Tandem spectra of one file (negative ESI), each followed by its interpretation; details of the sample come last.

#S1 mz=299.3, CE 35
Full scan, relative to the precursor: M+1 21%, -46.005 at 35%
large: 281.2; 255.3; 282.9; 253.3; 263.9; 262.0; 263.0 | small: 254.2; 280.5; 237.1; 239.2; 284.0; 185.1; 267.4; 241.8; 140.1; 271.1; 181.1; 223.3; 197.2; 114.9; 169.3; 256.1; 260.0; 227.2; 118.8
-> Tentative composition C18H35O3-. The call may need more than this one scan. Retention 88.8 min.

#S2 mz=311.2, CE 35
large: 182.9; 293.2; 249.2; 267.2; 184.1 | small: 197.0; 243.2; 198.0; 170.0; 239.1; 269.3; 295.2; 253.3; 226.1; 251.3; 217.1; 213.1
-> Tentative composition C18H31O4-. The call may need more than this one scan. The spectrum may be mixed. Retention 88.4 min.

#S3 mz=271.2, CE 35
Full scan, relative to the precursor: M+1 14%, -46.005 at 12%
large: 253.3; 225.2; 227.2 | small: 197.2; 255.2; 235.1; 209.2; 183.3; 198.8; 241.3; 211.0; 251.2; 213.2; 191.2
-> Tentative composition C16H31O3-. The call may need more than this one scan. Retention 88.2 min.

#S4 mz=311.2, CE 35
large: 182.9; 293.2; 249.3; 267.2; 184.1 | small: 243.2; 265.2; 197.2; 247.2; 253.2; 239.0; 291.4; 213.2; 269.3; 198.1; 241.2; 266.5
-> Tentative composition C17H27O3S-. The call may need more than this one scan. The spectrum may be mixed. Retention 88.2 min.

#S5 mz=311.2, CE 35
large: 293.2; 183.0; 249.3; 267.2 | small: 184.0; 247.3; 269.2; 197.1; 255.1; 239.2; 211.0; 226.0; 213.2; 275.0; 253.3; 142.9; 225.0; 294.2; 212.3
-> Tentative composition C18H31O4-. The call may need more than this one scan. The spectrum may be mixed. Retention 88.9 min.

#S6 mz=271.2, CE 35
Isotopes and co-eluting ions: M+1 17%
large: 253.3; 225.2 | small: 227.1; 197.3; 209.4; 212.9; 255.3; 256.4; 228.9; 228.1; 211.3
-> Tentative composition C16H31O3-. The call may need more than this one scan. Retention 88.6 min.

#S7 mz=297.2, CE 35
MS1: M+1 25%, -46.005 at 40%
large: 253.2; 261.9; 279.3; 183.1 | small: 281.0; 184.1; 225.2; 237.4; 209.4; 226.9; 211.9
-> Tentative composition C18H33O3-. The call may need more than this one scan. Retention 88.5 min.

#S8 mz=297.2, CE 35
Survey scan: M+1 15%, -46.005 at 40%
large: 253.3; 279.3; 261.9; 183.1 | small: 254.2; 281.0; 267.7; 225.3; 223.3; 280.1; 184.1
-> Tentative composition C18H33O3-. The call may need more than this one scan. Retention 88.7 min.

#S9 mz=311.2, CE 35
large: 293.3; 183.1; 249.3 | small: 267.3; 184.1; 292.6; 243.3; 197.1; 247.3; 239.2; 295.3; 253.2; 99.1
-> Tentative composition C17H27O3S-. The call may need more than this one scan. The spectrum may be mixed. Retention 88.2 min.

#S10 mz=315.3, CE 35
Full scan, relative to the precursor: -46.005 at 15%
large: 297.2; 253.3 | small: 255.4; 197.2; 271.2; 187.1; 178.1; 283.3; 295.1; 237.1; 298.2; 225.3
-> Tentative composition C18H35O4-. The call may need more than this one scan. Retention 88.5 min.

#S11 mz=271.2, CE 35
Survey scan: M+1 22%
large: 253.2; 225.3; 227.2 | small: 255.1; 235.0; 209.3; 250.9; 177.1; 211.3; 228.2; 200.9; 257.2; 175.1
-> Tentative composition C16H31O3-. The call may need more than this one scan. Retention 88.7 min.

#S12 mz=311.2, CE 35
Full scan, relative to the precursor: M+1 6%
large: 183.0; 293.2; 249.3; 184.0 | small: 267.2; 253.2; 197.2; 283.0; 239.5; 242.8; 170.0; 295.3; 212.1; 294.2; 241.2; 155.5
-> Tentative composition C17H27O3S-. The call may need more than this one scan. Retention 88.6 min.

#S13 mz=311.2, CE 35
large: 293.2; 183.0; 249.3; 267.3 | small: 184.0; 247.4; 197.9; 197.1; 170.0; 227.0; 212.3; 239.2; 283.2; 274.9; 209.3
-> Tentative composition C18H31O4-. The call may need more than this one scan. The spectrum may be mixed. Retention 88.8 min.

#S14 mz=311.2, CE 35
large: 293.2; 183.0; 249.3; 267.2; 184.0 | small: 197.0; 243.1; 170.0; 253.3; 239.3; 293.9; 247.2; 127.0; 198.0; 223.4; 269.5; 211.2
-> Tentative composition C18H31O4-. The call may need more than this one scan. The spectrum may be mixed. Retention 88.3 min.

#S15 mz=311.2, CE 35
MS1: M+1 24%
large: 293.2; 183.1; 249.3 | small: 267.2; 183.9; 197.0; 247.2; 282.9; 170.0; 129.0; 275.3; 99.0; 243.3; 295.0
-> Tentative composition C17H27O3S-. The call may need more than this one scan. Retention 88.8 min.

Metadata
Instrument: LTQ-FT (Thermo Fisher Scientific)
This injection: blank injection
Study: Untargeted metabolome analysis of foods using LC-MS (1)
